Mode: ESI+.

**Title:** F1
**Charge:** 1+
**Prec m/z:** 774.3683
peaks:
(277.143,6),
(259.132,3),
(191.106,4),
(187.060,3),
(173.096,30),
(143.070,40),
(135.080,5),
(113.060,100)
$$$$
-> Best ion formula, uncertain: C40H56NO14+. Observed at 5.2 min.
Fragment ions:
113.060 C6H9O2+
135.080 C9H11O+
143.070 C7H11O3+
173.096 C12H13O+
191.106 C12H15O2+
277.143 C16H21O4+

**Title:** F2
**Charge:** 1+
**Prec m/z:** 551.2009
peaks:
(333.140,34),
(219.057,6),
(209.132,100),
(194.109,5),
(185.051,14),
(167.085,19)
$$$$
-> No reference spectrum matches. Ranked ion formulas (unconfirmed): C20H41O13P2+ (score 0.17, explains 100%). Observed at 5.1 min.

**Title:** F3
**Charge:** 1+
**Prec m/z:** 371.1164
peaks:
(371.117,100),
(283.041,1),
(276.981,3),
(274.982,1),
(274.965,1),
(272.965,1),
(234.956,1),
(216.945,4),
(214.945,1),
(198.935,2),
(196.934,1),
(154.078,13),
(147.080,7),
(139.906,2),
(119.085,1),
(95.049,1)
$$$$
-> Best ion formula, uncertain: C22H21NaO2P+. This ion alone may not settle the call. Observed at 5.0 min.

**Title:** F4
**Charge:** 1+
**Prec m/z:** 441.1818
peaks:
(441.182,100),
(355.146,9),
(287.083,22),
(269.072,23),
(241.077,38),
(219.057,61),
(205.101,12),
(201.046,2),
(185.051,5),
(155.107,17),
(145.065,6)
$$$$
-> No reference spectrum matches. Ranked ion formulas (unconfirmed): C25H30O5P+ (score 0.35, explains 100%). Observed at 5.0 min.

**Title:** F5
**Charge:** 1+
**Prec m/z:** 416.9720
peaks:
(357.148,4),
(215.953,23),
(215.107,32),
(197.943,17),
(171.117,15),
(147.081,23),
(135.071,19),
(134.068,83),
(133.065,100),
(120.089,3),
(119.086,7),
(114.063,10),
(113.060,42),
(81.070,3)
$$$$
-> Reads as inorganic or metal-containing ion. This scan alone may not settle the call. Observed at 4.9 min.

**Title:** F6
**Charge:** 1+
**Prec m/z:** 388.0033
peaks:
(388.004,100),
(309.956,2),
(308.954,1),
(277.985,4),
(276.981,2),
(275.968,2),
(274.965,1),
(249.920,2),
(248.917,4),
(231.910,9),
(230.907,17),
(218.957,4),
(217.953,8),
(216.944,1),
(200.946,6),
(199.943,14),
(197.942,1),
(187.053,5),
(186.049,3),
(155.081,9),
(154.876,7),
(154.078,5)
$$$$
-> Reads as inorganic or metal-containing ion. Observed at 4.9 min.

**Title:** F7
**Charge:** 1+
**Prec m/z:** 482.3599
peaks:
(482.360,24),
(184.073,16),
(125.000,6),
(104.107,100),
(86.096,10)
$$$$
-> Probably LPC O-16:0, C24H52NO6P, as [M+H]+. Observed at 5.2 min.
Fragment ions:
86.096 C5H12N+
104.107 C5H14NO+
125.000 C2H6O4P+
184.073 C5H15NO4P+
482.360 C24H53NO6P+ (precursor)

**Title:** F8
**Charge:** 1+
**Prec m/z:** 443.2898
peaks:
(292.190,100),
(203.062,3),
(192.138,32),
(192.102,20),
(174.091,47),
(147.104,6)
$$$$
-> Likely formula C26H38N2O4 ([M+H]+, ion C26H39N2O4+). Observed at 5.1 min.
Fragment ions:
174.091 C11H12NO+
192.102 C11H14NO2+
192.138 C12H18NO+
292.190 C17H26NO3+

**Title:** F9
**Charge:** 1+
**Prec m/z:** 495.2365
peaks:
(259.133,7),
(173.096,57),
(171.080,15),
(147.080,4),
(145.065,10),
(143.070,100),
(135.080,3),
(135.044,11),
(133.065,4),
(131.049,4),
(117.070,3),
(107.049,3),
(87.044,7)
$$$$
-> Tentatively C=C(C)C(=O)OCC(O)COc1ccc(C(C)(C)c2ccc(OCC(O)COC(=O)C(=C)C)cc2)cc1 (C29H36O8, [M+H-H2O]+). Class: Benzene and substituted derivatives. Observed at 5.2 min.
Structure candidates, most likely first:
64% C=C(C)C(=O)OCC(O)COc1ccc(C(C)(C)c2ccc(OCC(O)COC(=O)C(=C)C)cc2)cc1 as [M+H-H2O]+
5% C=C(C)C(=O)OCC(O)COc1ccccc1C(CC)c1ccccc1OCC(O)COC(=O)C(=C)C as [M+H-H2O]+
4% C=C(C)C(=O)OCC(O)COc1ccc(C(C)(C)c2ccccc2OCC(O)COC(=O)C(=C)C)cc1 as [M+H-H2O]+
3% C=C(C)C(=O)OCC=COc1ccc(C(C)(C)c2ccc(OCC(O)COC(=O)C(=C)C)cc2)cc1 as [M+H]+ (in silico)
3% C=C(C)C(=O)OCC(O)COc1ccc(C(CC)c2ccc(OCC(O)COC(=O)C(=C)C)cc2)cc1 as [M+H-H2O]+
21% none of these
Fragment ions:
87.044 C4H7O2+
131.049 C9H7O+
135.044 C8H7O2+
143.070 C7H11O3+
145.065 C10H9O+
171.080 C12H11O+
173.096 C12H13O+
259.133 C16H19O3+

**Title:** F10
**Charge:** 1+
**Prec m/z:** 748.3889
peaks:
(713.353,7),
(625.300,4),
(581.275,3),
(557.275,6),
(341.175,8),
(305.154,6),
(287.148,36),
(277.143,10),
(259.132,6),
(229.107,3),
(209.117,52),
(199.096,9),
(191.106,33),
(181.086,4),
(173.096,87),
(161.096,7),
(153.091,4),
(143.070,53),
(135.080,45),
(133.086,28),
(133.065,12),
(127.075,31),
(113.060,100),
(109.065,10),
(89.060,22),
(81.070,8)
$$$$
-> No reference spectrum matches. Ranked ion formulas (unconfirmed): C39H58NO13+ (score 0.32, explains 100%). Low-mass fragments fit 89.060 C4H9O2+, 81.070 C6H9+. Possible markers: 89.060 (polyethylene glycol unit). Observed at 4.8 min.

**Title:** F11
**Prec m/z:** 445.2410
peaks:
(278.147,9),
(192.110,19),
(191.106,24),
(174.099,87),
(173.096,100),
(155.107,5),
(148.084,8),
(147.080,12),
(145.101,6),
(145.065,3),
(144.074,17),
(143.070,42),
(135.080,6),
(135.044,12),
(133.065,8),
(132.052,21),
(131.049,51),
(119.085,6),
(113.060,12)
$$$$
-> Likely formula C25H30O6 ([M+NH4]+, ion C25H34NO6+). Class: Benzene and substituted derivatives. What was isolated is the M+1 isotope of that ion. Observed at 5.0 min.

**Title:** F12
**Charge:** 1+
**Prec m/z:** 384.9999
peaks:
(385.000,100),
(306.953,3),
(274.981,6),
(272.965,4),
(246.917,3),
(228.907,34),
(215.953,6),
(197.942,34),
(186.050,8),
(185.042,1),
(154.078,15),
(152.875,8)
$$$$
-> Reads as inorganic or metal-containing ion. Observed at 4.9 min.

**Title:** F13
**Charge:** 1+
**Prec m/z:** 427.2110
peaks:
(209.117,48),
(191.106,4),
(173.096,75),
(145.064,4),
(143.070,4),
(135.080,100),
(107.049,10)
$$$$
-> Tentatively C=C(C)C(=O)OCC(O)COc1ccc(C(C)(C)c2ccc(OCC3CO3)cc2)cc1 or a related isomer (C25H30O6, [M+H]+). Class: Benzene and substituted derivatives. Observed at 5.1 min.
Structure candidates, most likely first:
16% C=C(C)C(=O)OCC(O)COc1ccc(C(C)(C)c2ccc(OCC3CO3)cc2)cc1 as [M+H]+
3% C=C(C)C(=O)OCC(O)COc1ccc(C(C)(C)c2ccc(OCC(O)CO)cc2)cc1 as [M+H-H2O]+ (in silico)
81% none of these
Fragment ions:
107.049 C7H7O+
135.080 C9H11O+
173.096 C12H13O+
209.117 C12H17O3+

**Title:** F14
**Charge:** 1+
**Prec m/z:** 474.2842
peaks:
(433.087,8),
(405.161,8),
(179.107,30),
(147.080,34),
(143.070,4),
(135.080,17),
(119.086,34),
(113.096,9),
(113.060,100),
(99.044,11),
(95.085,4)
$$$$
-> Likely formula C27H36O6 ([M+NH4]+, ion C27H40NO6+). Class: Benzene and substituted derivatives. Observed at 5.0 min.
Fragment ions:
99.044 C5H7O2+
113.060 C6H9O2+
113.096 C7H13O+
119.086 C9H11+
135.080 C9H11O+
143.070 C7H11O3+
147.080 C10H11O+
179.107 C11H15O2+

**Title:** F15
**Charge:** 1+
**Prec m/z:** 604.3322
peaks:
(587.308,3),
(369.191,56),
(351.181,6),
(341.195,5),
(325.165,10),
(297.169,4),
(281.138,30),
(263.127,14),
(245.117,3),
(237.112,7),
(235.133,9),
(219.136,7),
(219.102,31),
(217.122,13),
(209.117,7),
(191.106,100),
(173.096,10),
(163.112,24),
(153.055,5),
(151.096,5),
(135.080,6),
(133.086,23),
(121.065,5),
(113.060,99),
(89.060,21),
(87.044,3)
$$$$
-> Best ion formula, uncertain: C29H50NO12+. Observed at 4.9 min.
Fragment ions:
89.060 C4H9O2+
113.060 C6H9O2+
121.065 C8H9O+
133.086 C6H13O3+
135.080 C9H11O+
151.096 C6H15O4+
153.055 C8H9O3+
163.112 C11H15O+
173.096 C12H13O+
191.106 C12H15O2+
209.117 C12H17O3+
217.122 C14H17O2+
219.102 C13H15O3+
235.133 C14H19O3+
237.112 C13H17O4+
263.127 C15H19O4+
281.138 C15H21O5+
325.165 C17H25O6+
341.195 C18H29O6+
351.181 C19H27O6+
369.191 C19H29O7+

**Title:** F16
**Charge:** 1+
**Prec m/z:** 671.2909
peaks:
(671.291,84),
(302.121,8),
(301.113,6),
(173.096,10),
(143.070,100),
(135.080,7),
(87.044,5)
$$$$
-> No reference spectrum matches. Ranked ion formulas (unconfirmed): C32H47O15+ (score 0.67, explains 100%). Top candidate: [M+H]+ of C32H46O15. Under C32H47O15+: assigned ions: 301.113 C10H21O10+, 173.096 C12H13O+, 143.070 C7H11O3+, 135.080 C9H11O+, 87.044 C4H7O2+. Observed at 5.1 min.

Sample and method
Organism: Homo sapiens
MS platform: Q Exactive
Sample metadata: method: C18 reverse phase, ESI positive, Q Exactive; clinical group: no disease reported; material: tooth powder; extract: methanol-water (1:1)
Dataset: phase2 1000 teeth
